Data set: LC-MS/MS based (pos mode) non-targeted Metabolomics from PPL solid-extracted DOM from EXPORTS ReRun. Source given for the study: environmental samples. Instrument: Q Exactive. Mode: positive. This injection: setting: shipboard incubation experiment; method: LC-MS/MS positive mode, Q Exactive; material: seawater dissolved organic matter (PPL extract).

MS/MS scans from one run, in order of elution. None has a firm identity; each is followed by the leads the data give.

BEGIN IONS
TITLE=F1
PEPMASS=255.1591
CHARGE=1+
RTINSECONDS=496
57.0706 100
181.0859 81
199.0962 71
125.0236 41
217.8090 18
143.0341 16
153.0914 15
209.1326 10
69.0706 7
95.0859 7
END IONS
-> Likely formula C14H22O4 ([M+H]+, ion C14H23O4+).
Annotated peaks: m/z 199.0962 C10H15O4+ (C4H8 lost); m/z 181.0859 C10H13O3+ (C4H10O lost); m/z 153.0914 C9H13O2+ (C5H10O2 lost); m/z 143.0341 C6H7O4+ (C8H16 lost); m/z 125.0236 C6H5O3+ (C8H18O lost); m/z 95.0859 C7H11+ (C7H12O4 lost); m/z 69.0706 C5H9+ (C9H14O4 lost); m/z 57.0706 C4H9+ (C10H14O4 lost)
Possible structures for C14H22O4 [M+H]+ (probability): ditert-butyl (2Z,4E)-hexa-2,4-dienedioate, CC(C)(C)OC(=O)C=CC=CC(=O)OC(C)(C)C: 0.04; 2,4-ditert-butylhexa-2,4-dienedioic acid, CC(C)(C)C(=CC(=O)O)C=C(C(=O)O)C(C)(C)C: 0.04; CC(C)COC(=O)C=CC=CC(=O)OCC(C)C (in silico): 0.04; none of these: 0.88

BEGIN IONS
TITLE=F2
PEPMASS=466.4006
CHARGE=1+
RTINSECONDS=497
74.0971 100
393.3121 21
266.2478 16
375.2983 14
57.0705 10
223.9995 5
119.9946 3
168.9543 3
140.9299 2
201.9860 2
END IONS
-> Tentative formulas, best first: C27H52N3O3+ (55% of fragment height). The first would be C27H51N3O3 as [M+H]+. If C27H52N3O3+: peaks explained: 393.3121 C23H41N2O3+, 266.2478 C17H32NO+, 74.0971 C4H12N+, 57.0705 C4H9+. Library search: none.

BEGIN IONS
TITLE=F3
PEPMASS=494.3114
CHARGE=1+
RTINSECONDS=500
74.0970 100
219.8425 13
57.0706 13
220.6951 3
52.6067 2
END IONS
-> Ion formula probably C27H44NO7+. Another ion of the same compound would help confirm this.
Annotated peaks: m/z 74.0970 C4H12N+; m/z 57.0706 C4H9+

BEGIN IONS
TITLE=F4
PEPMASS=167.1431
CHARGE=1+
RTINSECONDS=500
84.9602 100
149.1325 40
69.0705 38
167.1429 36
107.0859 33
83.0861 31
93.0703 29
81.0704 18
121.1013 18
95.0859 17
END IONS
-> The ion is C11H19O+.
Annotated peaks: m/z 167.1429 precursor; m/z 149.1325 C11H17+ (H2O lost); m/z 121.1013 C9H13+ (C2H6O lost); m/z 107.0859 C8H11+ (C3H8O lost); m/z 95.0859 C7H11+ (C4H8O lost); m/z 93.0703 C7H9+ (C4H10O lost); m/z 83.0861 C6H11+ (C5H8O lost); m/z 81.0704 C6H9+ (C5H10O lost); m/z 69.0705 C5H9+ (C6H10O lost)

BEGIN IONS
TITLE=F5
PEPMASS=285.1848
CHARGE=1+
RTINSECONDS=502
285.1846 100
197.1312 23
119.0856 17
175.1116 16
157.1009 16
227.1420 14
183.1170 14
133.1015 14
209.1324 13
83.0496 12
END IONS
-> The ion is C19H25O2+.
Annotated peaks: m/z 285.1846 precursor; m/z 209.1324 C16H17+ (C3H8O2 lost); m/z 183.1170 C14H15+ (C5H10O2 lost); m/z 175.1116 C12H15O+ (C7H10O lost); m/z 157.1009 C12H13+ (C7H12O2 lost); m/z 133.1015 C10H13+ (C9H12O2 lost); m/z 119.0856 C9H11+ (C10H14O2 lost); m/z 83.0496 C5H7O+
Possible structures (probability): Androsta-4,6-diene-3,17-dione, CC12CCC3C(C=CC4=CC(=O)CCC43C)C1CCC2=O as [M+H]+: 0.25; 6beta-hydroxyandrost-4-ene-3,17-dione, CC12CCC3C(CC(O)C4=CC(=O)CCC43C)C1CCC2=O as [M+H-H2O]+: 0.04; CC12CCC3C4(C)CCC(=O)C=C4CCC3(O)C1CCC2=O as [M+H-H2O]+: 0.03; none of these: 0.68

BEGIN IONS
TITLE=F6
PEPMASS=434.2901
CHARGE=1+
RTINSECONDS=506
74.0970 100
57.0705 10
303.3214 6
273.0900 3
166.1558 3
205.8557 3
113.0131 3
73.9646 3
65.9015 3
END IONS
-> Ion formula probably C25H40NO5+. This scan alone may not settle the call.
Annotated peaks: m/z 74.0970 C4H12N+; m/z 57.0705 C4H9+

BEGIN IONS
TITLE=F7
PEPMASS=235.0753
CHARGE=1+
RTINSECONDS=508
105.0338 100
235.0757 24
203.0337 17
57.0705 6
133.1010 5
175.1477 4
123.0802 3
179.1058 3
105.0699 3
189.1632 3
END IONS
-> Ion formula probably C16H11O2+. The call may need more than this one scan.
Annotated peaks: m/z 235.0757 precursor; m/z 105.0338 C7H5O+ (C9H6O lost)

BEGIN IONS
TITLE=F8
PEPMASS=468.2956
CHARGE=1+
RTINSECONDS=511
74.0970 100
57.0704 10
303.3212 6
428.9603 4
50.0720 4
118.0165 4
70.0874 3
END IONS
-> Small ions: 74.0970 C4H12N+, 57.0704 C4H9+. Tentative formulas, best first: C25H42NO7+ (56% of fragment height). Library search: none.

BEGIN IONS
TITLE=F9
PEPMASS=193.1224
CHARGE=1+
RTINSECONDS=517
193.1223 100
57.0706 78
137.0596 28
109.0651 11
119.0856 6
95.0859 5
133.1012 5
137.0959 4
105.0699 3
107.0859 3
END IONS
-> Likely formula C12H16O2 ([M+H]+, ion C12H17O2+).
Annotated peaks: m/z 193.1223 precursor; m/z 137.0959 C9H13O+ (C3H4O lost); m/z 137.0596 C8H9O2+ (C4H8 lost); m/z 133.1012 C10H13+ (C2H4O2 lost); m/z 119.0856 C9H11+ (C3H6O2 lost); m/z 109.0651 C7H9O+ (C5H8O lost); m/z 107.0859 C8H11+ (C4H6O2 lost); m/z 105.0699 C8H9+ (C4H8O2 lost); m/z 95.0859 C7H11+ (C5H6O2 lost); m/z 57.0706 C4H9+ (C8H8O2 lost)

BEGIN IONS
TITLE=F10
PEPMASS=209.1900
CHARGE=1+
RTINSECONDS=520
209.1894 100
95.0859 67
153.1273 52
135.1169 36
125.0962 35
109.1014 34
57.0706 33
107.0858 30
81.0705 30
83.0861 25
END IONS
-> The ion is C14H25O+.
Annotated peaks: m/z 209.1894 precursor; m/z 153.1273 C10H17O+ (C4H8 lost); m/z 135.1169 C10H15+ (C4H10O lost); m/z 125.0962 C8H13O+ (C6H12 lost); m/z 109.1014 C8H13+ (C6H12O lost); m/z 107.0858 C8H11+ (C6H14O lost); m/z 95.0859 C7H11+ (C7H14O lost); m/z 83.0861 C6H11+ (C8H14O lost); m/z 81.0705 C6H9+ (C8H16O lost); m/z 57.0706 C4H9+ (C10H16O lost)
Possible structures for C14H26O2 [M+H-H2O]+ (probability): 2,4,7,9-Tetramethyl-5-decyne-4,7-diol, CC(C)CC(C)(O)C#CC(C)(O)CC(C)C: 0.30; none of these: 0.70

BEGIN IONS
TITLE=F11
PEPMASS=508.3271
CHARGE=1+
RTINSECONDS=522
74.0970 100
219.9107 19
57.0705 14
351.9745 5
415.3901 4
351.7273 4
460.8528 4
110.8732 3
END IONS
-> Small ions: 74.0970 C4H12N+. Tentative formulas, best first: C28H46NO7+ (35% of fragment height). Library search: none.

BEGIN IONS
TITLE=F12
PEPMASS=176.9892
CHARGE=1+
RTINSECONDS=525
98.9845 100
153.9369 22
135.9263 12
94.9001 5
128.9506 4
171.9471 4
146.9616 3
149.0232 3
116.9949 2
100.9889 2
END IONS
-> Reads as inorganic or metal-containing ion.

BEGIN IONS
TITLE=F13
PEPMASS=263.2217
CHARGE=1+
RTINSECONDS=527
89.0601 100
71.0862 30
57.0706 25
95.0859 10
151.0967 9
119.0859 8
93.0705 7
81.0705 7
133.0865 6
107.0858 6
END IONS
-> Tentatively 2-[2-(2-octoxyethoxy)ethoxy]ethanol, CCCCCCCCOCCOCCOCCO (C14H30O4, [M+H]+). Likely class: Organooxygen compounds.
Annotated peaks: m/z 151.0967 C6H15O4+ (C8H16 lost); m/z 119.0859 C9H11+ (C5H20O4 lost); m/z 107.0858 C8H11+ (C6H20O4 lost); m/z 95.0859 C7H11+ (C7H20O4 lost); m/z 93.0705 C7H9+ (C7H22O4 lost); m/z 81.0705 C6H9+ (C8H22O4 lost); m/z 71.0862 C5H11+ (C9H20O4 lost); m/z 57.0706 C4H9+
Possible structures for C14H30O4 [M+H]+ (probability): 2-[2-(2-octoxyethoxy)ethoxy]ethanol, CCCCCCCCOCCOCCOCCO: 0.68; 2-[2-[2-(2-ethylhexoxy)ethoxy]ethoxy]ethanol, CCCCC(CC)COCCOCCOCCO: 0.04; none of these: 0.28

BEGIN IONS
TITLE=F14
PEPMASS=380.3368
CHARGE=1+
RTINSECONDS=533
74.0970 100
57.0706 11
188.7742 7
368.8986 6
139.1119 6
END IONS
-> Ion formula probably C20H46NO5+. This scan alone may not settle the call.
Annotated peaks: m/z 139.1119 C9H15O+; m/z 74.0970 C4H12N+; m/z 57.0706 C4H9+
Possible structures for C20H42O5 [M+NH4]+ (probability): 3,6,9,12-Tetraoxatetracosan-1-ol, CCCCCCCCCCCCOCCOCCOCCOCCO: 0.11; none of these: 0.89

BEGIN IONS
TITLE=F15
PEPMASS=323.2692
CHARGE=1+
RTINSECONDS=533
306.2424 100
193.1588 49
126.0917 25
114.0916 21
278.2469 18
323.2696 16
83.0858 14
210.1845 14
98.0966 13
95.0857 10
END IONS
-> The ion is C19H35N2O2+.

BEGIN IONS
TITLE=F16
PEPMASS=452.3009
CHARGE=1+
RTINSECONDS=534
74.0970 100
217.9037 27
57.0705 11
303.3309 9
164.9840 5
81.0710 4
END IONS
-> Ion formula probably C25H42NO6+. This scan alone may not settle the call.
Annotated peaks: m/z 81.0710 C6H9+; m/z 74.0970 C4H12N+; m/z 57.0705 C4H9+

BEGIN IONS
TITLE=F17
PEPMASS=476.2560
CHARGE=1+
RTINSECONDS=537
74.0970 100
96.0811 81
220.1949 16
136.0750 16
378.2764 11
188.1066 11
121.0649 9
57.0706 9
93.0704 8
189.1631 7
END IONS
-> Small ions: 121.0649 C8H9O+, 96.0811 C6H10N+, 93.0704 C7H9+, 74.0970 C4H12N+. Formula: undetermined. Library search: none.

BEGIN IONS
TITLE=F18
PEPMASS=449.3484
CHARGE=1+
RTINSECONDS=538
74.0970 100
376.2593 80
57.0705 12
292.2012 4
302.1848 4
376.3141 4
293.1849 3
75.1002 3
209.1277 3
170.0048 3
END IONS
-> Small ions: 74.0970 C4H12N+, 57.0705 C4H9+. Formula: undetermined. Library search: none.

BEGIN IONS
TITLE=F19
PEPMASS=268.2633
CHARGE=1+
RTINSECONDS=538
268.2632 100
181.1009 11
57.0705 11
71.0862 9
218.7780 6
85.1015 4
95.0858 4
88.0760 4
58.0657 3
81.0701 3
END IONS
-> The ion is C17H34NO+.
Annotated peaks: m/z 268.2632 precursor; m/z 95.0858 C7H11+ (C10H23NO lost); m/z 88.0760 C4H10NO+ (C13H24 lost); m/z 85.1015 C6H13+ (C11H21NO lost); m/z 81.0701 C6H9+ (C11H25NO lost); m/z 71.0862 C5H11+ (C12H23NO lost); m/z 58.0657 C3H8N+; m/z 57.0705 C4H9+
Possible structures for C17H35NO2 [M+H-H2O]+ (probability): N-(2-hydroxypropyl)tetradecanamide, CCCCCCCCCCCCCC(=O)NCC(C)O: 0.16; none of these: 0.84

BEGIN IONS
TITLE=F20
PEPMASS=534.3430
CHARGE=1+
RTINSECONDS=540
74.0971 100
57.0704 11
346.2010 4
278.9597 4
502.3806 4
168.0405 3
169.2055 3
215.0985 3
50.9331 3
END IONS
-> Ion formula probably C30H48NO7+.
Annotated peaks: m/z 74.0971 C4H12N+; m/z 57.0704 C4H9+

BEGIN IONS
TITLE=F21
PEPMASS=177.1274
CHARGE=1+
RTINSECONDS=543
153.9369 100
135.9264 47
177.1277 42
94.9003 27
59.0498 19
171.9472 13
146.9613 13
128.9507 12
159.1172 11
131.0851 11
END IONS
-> Likely formula C12H16O ([M+H]+, ion C12H17O+). Much of the strong signal is not assigned to this ion.

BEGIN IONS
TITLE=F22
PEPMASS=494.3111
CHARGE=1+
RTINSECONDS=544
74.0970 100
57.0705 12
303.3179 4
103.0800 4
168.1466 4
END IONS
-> Ion formula probably C27H44NO7+. Another ion of the same compound would help confirm this.
Annotated peaks: m/z 74.0970 C4H12N+; m/z 57.0705 C4H9+

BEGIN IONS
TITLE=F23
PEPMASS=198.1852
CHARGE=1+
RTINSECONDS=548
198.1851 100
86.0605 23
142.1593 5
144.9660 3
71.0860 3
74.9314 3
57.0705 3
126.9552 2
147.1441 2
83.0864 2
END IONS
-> Likely formula C12H23NO ([M+H]+, ion C12H24NO+).
Annotated peaks: m/z 198.1851 precursor; m/z 142.1593 C9H20N+ (C3H4O lost); m/z 86.0605 C4H8NO+ (C8H16 lost); m/z 83.0864 C6H11+ (C6H13NO lost); m/z 71.0860 C5H11+ (C7H13NO lost); m/z 57.0705 C4H9+ (C8H15NO lost)
Possible structures (probability): N-Octyl-2-pyrrolidone, CCCCCCCCN1CCCC1=O as [M+H]+: 0.08; 4-(octylamino)butanoic acid, CCCCCCCCNCCCC(=O)O as [M+H-H2O]+: 0.06; none of these: 0.86

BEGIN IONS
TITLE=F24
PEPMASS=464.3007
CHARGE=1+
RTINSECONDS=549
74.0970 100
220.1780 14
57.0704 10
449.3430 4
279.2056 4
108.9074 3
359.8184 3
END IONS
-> The ion is C26H42NO6+. This scan alone may not settle the call.
Annotated peaks: m/z 57.0704 C4H9+

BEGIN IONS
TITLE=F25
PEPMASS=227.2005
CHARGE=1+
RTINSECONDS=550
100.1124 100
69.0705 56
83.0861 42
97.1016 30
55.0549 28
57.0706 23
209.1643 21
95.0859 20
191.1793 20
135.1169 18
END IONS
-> The ion is C14H27O2+.
Annotated peaks: m/z 191.1793 C14H23+ (2 H2O lost); m/z 97.1016 C7H13+ (C7H14O2 lost); m/z 95.0859 C7H11+ (C7H16O2 lost); m/z 83.0861 C6H11+ (C8H16O2 lost); m/z 69.0705 C5H9+ (C9H18O2 lost); m/z 57.0706 C4H9+ (C10H18O2 lost); m/z 55.0549 C4H7+ (C10H20O2 lost)

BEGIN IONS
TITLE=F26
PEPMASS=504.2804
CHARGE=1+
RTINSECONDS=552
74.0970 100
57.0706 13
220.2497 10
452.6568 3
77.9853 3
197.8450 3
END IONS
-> Small ions: 74.0970 C4H12N+. Tentative formulas, best first: C24H42NO10+ (46% of fragment height). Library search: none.

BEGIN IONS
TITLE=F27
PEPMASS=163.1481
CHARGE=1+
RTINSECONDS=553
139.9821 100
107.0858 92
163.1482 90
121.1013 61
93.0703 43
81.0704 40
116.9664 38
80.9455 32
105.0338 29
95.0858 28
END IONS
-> The ion is C12H19+.
Annotated peaks: m/z 163.1482 precursor; m/z 121.1013 C9H13+ (C3H6 lost); m/z 107.0858 C8H11+ (C4H8 lost); m/z 95.0858 C7H11+ (C5H8 lost); m/z 93.0703 C7H9+ (C5H10 lost); m/z 81.0704 C6H9+ (C6H10 lost)

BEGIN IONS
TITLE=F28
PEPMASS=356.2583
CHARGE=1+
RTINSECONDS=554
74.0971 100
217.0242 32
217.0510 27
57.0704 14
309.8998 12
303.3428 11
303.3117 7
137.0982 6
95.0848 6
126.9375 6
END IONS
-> The ion is C23H34NO2+. This scan alone may not settle the call.
Annotated peaks: m/z 74.0971 C4H12N+; m/z 57.0704 C4H9+

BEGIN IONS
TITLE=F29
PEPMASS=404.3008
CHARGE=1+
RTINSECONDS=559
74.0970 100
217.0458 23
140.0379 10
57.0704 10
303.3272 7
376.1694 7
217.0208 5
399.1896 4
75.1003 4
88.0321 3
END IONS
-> Ion formula probably C21H42NO6+.
Annotated peaks: m/z 74.0970 C4H12N+; m/z 57.0704 C4H9+

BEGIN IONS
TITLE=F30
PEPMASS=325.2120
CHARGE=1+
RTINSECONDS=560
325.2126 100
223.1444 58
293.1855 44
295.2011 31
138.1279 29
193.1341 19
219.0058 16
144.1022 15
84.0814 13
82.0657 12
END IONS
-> Ion formula probably C17H29N2O4+.
Annotated peaks: m/z 325.2126 precursor; m/z 223.1444 C12H19N2O2+ (C5H10O2 lost); m/z 193.1341 C11H17N2O+ (C6H12O3 lost); m/z 144.1022 C7H14NO2+ (C10H15NO2 lost); m/z 138.1279 C9H16N+ (C8H13NO4 lost); m/z 84.0814 C5H10N+; m/z 82.0657 C5H8N+

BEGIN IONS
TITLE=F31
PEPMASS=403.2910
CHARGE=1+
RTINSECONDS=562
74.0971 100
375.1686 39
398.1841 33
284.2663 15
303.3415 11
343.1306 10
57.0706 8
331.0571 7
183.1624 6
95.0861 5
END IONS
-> Small ions: 95.0861 C7H11+, 74.0971 C4H12N+. Formula: undetermined. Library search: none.

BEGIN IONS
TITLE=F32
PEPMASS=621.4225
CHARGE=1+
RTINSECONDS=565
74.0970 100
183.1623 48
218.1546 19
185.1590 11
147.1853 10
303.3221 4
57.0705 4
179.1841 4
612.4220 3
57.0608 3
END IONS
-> Small ions: 74.0970 C4H12N+. Tentative formulas, best first: C33H57N4O7+ (59% of fragment height). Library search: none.

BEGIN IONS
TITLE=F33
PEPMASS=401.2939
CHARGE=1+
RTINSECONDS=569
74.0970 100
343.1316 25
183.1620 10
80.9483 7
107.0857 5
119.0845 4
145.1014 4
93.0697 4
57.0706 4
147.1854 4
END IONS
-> Small ions: 107.0857 C8H11+, 74.0970 C4H12N+. Formula: undetermined. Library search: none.

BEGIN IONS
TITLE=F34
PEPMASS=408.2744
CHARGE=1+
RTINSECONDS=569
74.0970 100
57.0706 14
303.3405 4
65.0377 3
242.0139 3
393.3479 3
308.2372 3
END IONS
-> Ion formula probably C23H38NO5+. This scan alone may not settle the call.
Annotated peaks: m/z 74.0970 C4H12N+; m/z 57.0706 C4H9+
